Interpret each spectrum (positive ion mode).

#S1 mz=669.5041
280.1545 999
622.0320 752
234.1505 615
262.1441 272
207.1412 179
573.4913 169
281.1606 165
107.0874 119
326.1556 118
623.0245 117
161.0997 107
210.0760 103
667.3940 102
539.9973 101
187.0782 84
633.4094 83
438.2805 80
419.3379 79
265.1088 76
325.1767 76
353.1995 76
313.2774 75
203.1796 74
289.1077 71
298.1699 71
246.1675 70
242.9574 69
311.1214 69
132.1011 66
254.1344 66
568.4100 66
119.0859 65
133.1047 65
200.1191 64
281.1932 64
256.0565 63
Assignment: By mass alone: 119.0859 C9H11+. It comes off at 8.3 min.

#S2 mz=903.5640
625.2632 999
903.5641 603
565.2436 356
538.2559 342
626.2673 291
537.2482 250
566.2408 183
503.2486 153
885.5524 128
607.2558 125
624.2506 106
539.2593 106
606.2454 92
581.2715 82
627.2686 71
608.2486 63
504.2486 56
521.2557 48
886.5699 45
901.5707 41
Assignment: Neutral losses: H2O to 885.5524. Ion formula probably C55H75N4O7+. This scan alone may not settle the call. It comes off at 7.8 min.
Possible structures for C55H74N4O7 [M+H]+ (probability): C=Cc1c(C)c2cc3nc(c4c5nc(cc6[nH]c(cc1[nH]2)c(C)c6CC)C(C)=C5C(=O)OC4(O)C(=O)OC)C(CCC(=O)OCC=C(C)CCCC(C)CCCC(C)CCCC(C)C)C3C 0.10; C=Cc1c(C)c2cc3nc(c4c5nc(cc6[nH]c(cc1[nH]2)c(C)c6CC)C(C)=C5C1(O)OOC41C(=O)OC)C(CCC(=O)OCC=C(C)CCCC(C)CCCC(C)CCCC(C)C)C3C 0.05; something else 0.85

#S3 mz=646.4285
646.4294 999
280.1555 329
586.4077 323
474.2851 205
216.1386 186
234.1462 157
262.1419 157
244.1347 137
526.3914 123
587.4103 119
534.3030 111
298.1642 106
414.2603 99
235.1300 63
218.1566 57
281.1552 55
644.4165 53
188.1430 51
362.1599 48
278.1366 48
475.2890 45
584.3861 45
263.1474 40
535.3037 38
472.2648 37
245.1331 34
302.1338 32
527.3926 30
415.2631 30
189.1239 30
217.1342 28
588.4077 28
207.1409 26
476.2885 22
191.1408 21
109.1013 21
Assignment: Neutral losses: C2H4O2 to 586.4077. Assigned ions: 280.1555 C15H22NO4+, 234.1462 C12H21NNaO2+, 216.1386 C14H18NO+. Ion formula probably C35H61NNaO8+. It comes off at 8.4 min.

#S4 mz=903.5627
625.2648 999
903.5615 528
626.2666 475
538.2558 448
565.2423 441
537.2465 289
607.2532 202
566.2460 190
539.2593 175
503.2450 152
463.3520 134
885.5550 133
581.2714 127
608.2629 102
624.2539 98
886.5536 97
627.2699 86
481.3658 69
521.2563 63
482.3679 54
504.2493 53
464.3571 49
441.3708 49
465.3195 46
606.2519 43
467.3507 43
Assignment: Neutral losses: H2O to 885.5550. C55H75N4O7+; most likely C55H74N4O7 as [M+H]+. No structure assigned. This scan alone may not settle the call. It comes off at 8.2 min.

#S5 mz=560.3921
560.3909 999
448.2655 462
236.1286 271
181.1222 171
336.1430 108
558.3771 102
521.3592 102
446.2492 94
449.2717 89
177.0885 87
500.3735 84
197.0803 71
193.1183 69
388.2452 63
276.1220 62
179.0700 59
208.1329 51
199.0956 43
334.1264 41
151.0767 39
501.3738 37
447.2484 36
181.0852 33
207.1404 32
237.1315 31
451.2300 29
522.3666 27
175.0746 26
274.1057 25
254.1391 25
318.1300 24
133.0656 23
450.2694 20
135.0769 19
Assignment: C31H55NNaO6+; most likely C31H55NO6 as [M+Na]+. No structure assigned. This scan alone may not settle the call. It comes off at 8.3 min.

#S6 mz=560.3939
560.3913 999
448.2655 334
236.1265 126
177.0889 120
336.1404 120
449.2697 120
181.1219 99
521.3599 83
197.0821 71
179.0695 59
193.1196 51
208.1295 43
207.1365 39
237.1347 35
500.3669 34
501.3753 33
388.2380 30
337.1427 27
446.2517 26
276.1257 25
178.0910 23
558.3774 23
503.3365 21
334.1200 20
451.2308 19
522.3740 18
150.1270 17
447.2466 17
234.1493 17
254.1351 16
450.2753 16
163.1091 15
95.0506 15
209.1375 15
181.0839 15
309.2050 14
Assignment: Ion formula probably C31H55NNaO6+. This scan alone may not settle the call. It comes off at 8.3 min.

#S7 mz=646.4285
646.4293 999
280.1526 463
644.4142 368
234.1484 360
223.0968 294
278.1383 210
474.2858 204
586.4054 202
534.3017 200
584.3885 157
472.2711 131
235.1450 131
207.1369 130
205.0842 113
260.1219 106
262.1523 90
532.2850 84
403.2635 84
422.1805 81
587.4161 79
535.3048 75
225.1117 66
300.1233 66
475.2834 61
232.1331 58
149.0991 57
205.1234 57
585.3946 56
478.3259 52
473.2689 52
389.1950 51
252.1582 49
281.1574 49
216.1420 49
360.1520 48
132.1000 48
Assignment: Ion formula probably C35H61NNaO8+. This scan alone may not settle the call. It comes off at 8.3 min.

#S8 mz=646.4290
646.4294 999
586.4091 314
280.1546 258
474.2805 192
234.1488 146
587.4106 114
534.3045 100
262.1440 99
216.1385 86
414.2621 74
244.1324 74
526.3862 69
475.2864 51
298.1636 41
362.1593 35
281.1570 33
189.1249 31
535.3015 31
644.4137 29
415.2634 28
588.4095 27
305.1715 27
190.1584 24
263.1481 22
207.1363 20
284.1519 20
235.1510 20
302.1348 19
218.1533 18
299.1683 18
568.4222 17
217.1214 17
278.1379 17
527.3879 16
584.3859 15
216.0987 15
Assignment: Neutral losses: C2H4O2 to 586.4091. Fragments: 474.2805 C25H41NNaO6+, 280.1546 C15H22NO4+. Ion formula probably C35H61NNaO8+. It comes off at 8.3 min.

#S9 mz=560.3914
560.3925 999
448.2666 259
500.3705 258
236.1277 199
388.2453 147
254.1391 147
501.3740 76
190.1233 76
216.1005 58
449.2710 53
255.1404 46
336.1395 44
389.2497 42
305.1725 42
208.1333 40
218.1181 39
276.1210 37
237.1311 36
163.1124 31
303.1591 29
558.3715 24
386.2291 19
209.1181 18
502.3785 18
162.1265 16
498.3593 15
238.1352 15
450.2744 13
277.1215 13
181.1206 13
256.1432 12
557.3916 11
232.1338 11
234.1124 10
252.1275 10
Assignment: Neutral losses: C2H4O2 to 500.3705. Assigned ions: 448.2666 C23H39NNaO6+, 388.2453 C21H35NNaO4+, 254.1391 C13H20NO4+, 236.1277 C13H18NO3+. C31H55NNaO6+; most likely C31H55NO6 as [M+Na]+. No structure assigned. It comes off at 8.4 min.

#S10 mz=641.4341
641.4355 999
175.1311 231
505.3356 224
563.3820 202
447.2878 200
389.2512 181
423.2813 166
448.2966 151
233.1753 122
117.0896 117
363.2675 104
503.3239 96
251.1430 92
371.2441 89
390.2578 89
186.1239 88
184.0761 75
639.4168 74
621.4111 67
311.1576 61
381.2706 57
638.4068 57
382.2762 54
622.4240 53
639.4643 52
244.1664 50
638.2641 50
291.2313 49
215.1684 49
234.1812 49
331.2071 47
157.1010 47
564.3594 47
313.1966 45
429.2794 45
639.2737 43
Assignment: By mass alone: 157.1010 C12H13+. It comes off at 7.8 min.

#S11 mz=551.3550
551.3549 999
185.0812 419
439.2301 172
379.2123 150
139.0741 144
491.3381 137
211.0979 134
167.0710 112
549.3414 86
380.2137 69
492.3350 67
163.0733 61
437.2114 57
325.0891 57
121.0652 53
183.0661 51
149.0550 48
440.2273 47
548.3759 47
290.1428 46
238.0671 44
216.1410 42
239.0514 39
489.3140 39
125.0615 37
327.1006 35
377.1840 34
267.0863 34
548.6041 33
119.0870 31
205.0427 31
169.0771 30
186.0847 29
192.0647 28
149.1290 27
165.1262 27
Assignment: C29H52NaO8+; most likely C29H52O8 as [M+Na]+. No structure assigned. It comes off at 8.2 min.

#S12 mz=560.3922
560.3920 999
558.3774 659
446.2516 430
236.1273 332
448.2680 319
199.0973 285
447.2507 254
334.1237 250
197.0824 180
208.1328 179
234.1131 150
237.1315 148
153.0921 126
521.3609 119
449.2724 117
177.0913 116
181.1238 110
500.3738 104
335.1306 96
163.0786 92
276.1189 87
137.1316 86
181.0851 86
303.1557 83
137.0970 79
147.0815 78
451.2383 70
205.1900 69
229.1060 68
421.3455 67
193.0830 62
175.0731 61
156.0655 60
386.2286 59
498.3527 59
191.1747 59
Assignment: C31H55NNaO6+; most likely C31H55NO6 as [M+Na]+. No structure assigned. This scan alone may not settle the call. It comes off at 8.3 min.

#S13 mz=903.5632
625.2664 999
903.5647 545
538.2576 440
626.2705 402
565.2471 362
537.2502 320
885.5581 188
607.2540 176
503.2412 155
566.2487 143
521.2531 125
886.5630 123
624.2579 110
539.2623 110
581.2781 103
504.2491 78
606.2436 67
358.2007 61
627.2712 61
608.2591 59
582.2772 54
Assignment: C55H75N4O7+; most likely C55H74N4O7 as [M+H]+. No structure assigned. This scan alone may not settle the call. It comes off at 8.2 min.

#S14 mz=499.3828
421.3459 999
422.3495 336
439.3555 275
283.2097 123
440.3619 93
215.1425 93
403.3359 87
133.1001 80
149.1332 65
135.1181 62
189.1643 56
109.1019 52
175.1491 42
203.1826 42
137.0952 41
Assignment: By mass alone: 149.1332 C11H17+, 109.1019 C8H13+. It comes off at 8.3 min.

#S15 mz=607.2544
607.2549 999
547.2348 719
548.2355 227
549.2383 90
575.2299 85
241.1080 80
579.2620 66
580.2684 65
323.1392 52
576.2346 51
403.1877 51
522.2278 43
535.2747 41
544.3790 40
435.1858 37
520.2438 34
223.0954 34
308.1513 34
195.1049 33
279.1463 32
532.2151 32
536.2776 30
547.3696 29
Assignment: Neutral losses: CH4O to 575.2299, C2H4O2 to 547.2348. Assigned ions: 579.2620 C34H35N4O5+, 575.2299 C34H31N4O5+, 547.2348 C33H31N4O4+, 522.2278 C33H32NO5+, 403.1877 C21H27N2O6+, 323.1392 C19H19N2O3+. Ion formula probably C35H35N4O6+. It comes off at 7.9 min.

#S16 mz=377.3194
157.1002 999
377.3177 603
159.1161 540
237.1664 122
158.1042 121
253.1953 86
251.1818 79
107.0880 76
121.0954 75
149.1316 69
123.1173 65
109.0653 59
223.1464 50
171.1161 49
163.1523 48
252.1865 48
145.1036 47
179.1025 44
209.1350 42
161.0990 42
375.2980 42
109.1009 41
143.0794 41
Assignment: Ion formula C28H41+; adduct and structure open. This scan alone may not settle the call. It comes off at 8.2 min.

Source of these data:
Source: Atta texana
Acquired on: maXis
Method: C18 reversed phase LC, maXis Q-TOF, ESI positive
Setting: fungus garden layer B
Extract: dichloromethane-methanol (2:1)
Material: fungus garden
Project: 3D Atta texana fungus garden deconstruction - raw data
Tags: Atta texana, Fungus-growing Atta texana
Accession: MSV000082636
